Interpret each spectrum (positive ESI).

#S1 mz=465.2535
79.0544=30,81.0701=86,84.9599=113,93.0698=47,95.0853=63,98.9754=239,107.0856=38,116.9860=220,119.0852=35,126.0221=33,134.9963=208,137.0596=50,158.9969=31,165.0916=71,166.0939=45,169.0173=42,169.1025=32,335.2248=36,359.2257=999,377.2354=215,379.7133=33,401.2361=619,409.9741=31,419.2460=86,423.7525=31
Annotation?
Mass differences fit CH2O2 + H2O to 401.2361. Fragments with one fitting formula: 165.0916 C10H13O2+, 95.0853 C7H11+, 81.0701 C6H9+. Elutes at 11.0 min.

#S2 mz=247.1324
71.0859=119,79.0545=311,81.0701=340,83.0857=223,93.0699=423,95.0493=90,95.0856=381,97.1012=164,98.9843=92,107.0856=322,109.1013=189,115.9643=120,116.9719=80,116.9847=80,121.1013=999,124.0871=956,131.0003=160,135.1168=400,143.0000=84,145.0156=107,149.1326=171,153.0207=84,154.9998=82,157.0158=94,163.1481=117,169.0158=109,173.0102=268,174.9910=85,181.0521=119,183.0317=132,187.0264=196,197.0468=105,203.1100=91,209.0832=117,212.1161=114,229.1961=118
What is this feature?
Fragments with one fitting formula: 163.1481 C12H19+, 149.1326 C11H17+, 124.0871 C6H10N3+, 109.1013 C8H13+, 107.0856 C8H11+, 97.1012 C7H13+, 95.0856 C7H11+, 95.0493 C6H7O+, 93.0699 C7H9+, 83.0857 C6H11+, 81.0701 C6H9+, 79.0545 C6H7+, 71.0859 C5H11+. Elutes at 11.1 min.

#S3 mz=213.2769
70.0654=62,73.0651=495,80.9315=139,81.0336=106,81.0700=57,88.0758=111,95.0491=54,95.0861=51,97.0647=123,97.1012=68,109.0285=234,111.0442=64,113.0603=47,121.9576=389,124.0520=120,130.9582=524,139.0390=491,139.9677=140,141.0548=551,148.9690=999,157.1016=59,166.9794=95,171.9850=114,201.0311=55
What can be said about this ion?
Unassigned. Elutes at 11.1 min.

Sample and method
The study covers: Homo sapiens, Solanum lycopersicum
Instrument: Q Exactive
Study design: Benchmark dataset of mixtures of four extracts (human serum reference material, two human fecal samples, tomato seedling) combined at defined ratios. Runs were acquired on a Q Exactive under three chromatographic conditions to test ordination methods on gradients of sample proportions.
This injection: material: mixture of extracts; method: C18-polar chromatography, positive mode, Q Exactive; extract: 70/30 methanol/water, SPE; group: mixture percent fecal 1_fecal 2_tomato_serum: 50_50_0_0
Dataset: Gradient benchmark dataset for ordination methods (q-Orbitrap data only)
